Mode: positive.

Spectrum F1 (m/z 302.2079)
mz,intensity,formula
70.066,23,C4H8N+
82.065,8,C5H8N+
84.081,12,C5H10N+
86.097,59,C5H12N+
114.055,9,C5H8NO2+
116.071,25,C5H10NO2+
124.076,31,C7H10NO+
132.081,10,C9H10N+
132.102,17,C6H14NO2+
141.102,12,C7H13N2O+
143.118,88,C7H15N2O+
159.092,46,C10H11N2+
170.060,14,
171.113,18,C8H15N2O2+
180.102,100,
187.108,21,C8H15N2O3+
188.069,8,
285.124,31,
Annotation: Likely formula C14H27N3O4 ([M+H]+, ion C14H28N3O4+). Confidence 0.91. Observed at 2.6 min.
Chance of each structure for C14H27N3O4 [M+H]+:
- Gly-Ile-Ile, CCC(C)C(NC(=O)C(NC(=O)CN)C(C)CC)C(=O)O, p=7%
- Gly-Leu-Ile, CCC(C)C(NC(=O)C(CC(C)C)NC(=O)CN)C(=O)O, p=4%
- Gly-Ile-Leu, CCC(C)C(NC(=O)CN)C(=O)NC(CC(C)C)C(=O)O, p=3%
- none of these, p=86%

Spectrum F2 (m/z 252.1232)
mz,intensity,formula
72.081,12,C4H10N+
73.011,12,
108.081,15,C7H10N+
120.081,85,C8H10N+
121.085,11,
124.076,14,C7H10NO+
136.076,100,C8H10NO+
146.061,19,C9H8NO+
165.055,37,C9H9O3+ (loss of C4H9NO)
182.081,46,C9H12NO3+ (loss of C4H6O)
188.071,35,C11H10NO2+ (loss of C2H8O2)
192.066,10,C10H10NO3+ (loss of C3H8O)
193.098,10,
206.082,93,C11H12NO3+ (loss of C2H6O)
207.086,9,
212.128,10,
225.123,10,
236.037,35,
Annotation: Likely Tyr-C4:0, CCCC(=O)NC(Cc1ccc(O)cc1)C(=O)O or a close isomer (C13H17NO4, [M+H]+). Class: Carboxylic acids and derivatives. Confidence 0.77. Observed at 2.6 min.
Chance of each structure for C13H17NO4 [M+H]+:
- Tyr-C4:0, CCCC(=O)NC(Cc1ccc(O)cc1)C(=O)O, p=45%
- CC(C)C(=O)NC(Cc1ccc(O)cc1)C(=O)O, p=3%
- none of these, p=52%

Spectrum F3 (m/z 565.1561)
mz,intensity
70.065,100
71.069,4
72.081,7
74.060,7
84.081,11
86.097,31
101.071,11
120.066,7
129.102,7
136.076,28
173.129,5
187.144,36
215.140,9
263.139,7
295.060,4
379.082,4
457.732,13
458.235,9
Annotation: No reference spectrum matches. No formula scored well. By mass alone: 136.076 C8H10NO+, 129.102 C6H13N2O+, 120.066 C4H10NO3+, 101.071 C4H9N2O+, 86.097 C5H12N+, 84.081 C5H10N+, 74.060 C3H8NO+, 72.081 C4H10N+, 70.065 C4H8N+. Commonly read as 136.076 (tyrosine immonium), 86.097 (leucine or isoleucine immonium), 70.065 (proline immonium), though other structures fit. Observed at 2.6 min.

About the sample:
Organism: Homo sapiens
MS platform: Q Exactive
Preparation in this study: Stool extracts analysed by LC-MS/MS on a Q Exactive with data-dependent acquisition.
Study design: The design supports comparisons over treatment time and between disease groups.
Sample: time: week 2; clinical group: Crohn's disease; material: feces
Title: Untargeted Metabolomics Samples UCSD
